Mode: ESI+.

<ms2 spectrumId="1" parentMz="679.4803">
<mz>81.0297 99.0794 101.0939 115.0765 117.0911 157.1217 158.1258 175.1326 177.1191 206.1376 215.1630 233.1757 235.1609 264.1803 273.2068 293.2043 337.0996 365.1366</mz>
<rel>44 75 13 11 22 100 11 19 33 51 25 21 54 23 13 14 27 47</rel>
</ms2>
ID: Low-mass fragments fit 157.1217 C9H17O2+, 117.0911 C6H13O2+. Elutes at 524 s.

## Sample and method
Organism or sample type: Homo sapiens
Mass spectrometer: maXis
Preparation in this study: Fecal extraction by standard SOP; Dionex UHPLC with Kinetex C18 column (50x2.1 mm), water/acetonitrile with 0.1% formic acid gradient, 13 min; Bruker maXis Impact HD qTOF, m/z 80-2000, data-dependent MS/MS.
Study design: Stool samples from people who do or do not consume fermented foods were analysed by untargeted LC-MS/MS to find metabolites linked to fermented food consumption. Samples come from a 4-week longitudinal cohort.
Material: feces
Study: Danone fermentation study
Repository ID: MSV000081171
